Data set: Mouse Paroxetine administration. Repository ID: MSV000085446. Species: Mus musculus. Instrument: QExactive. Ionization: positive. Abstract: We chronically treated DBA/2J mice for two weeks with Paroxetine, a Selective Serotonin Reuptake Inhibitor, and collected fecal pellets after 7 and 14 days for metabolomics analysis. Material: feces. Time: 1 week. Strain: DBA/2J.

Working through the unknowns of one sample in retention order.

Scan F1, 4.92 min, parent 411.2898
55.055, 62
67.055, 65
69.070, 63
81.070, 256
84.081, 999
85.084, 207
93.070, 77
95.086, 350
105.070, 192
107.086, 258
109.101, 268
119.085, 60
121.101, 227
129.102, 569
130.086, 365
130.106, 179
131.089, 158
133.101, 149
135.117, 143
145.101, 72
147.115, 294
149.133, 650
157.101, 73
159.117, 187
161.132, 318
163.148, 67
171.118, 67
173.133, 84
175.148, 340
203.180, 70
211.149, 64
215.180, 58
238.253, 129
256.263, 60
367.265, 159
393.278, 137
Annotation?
Precursor loses H2O to 393.278. Fragments with one fitting formula: 173.133 C13H17+, 171.118 C13H15+, 163.148 C12H19+, 161.132 C12H17+, 159.117 C12H15+, 157.101 C12H13+, 149.133 C11H17+, 145.101 C11H13+, 135.117 C10H15+, 133.101 C10H13+, 121.101 C9H13+, 119.085 C9H11+, 109.101 C8H13+, 107.086 C8H11+, 105.070 C8H9+, 95.086 C7H11+, 93.070 C7H9+, 84.081 C5H10N+, 81.070 C6H9+, 69.070 C5H9+, 67.055 C5H7+, 55.055 C4H7+. Possible markers: 84.081 (lysine or pipecolate immonium). Ranked ion formulas (unconfirmed): C19H43N2O5S+, score 0.40.

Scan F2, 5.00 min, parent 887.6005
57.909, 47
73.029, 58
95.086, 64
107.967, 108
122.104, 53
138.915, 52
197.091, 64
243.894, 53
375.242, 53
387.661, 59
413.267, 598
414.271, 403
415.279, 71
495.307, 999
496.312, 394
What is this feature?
Fragments with one fitting formula: 95.086 C7H11+, 73.029 C3H5O2+.

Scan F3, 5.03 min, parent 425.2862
55.055, 29 (C4H7+)
67.055, 39 (C5H7+)
69.070, 50 (C5H9+)
81.070, 117 (C6H9+)
83.086, 29 (C6H11+)
93.070, 47 (C7H9+)
95.086, 121 (C7H11+)
97.101, 32 (C7H13+)
105.070, 45 (C8H9+)
107.086, 84 (C8H11+)
109.101, 83 (C8H13+)
119.085, 42 (C9H11+)
121.101, 69 (C9H13+)
123.044, 96 (C7H7O2+)
123.117, 44 (C9H15+)
131.086, 28 (C10H11+)
133.101, 55 (C10H13+)
135.081, 67 (C9H11O+)
135.117, 37 (C10H15+)
137.060, 119 (C8H9O2+)
145.101, 28 (C11H13+)
147.117, 42 (C11H15+)
149.096, 63 (C10H13O+)
149.133, 31 (C11H17+)
151.076, 54 (C9H11O2+)
159.117, 61 (C12H15+)
161.133, 58 (C12H17+)
163.075, 27 (C10H11O2+)
173.132, 35 (C13H17+)
175.148, 37 (C13H19+)
189.164, 31 (C14H21+)
191.107, 53 (C12H15O2+)
201.164, 31 (C15H21+)
367.299, 26
389.305, 46
425.288, 999 (C22H42NaO6+ precursor)
Identity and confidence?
Tentative composition C22H42NaO6+. Another ion of the same compound would help confirm this.
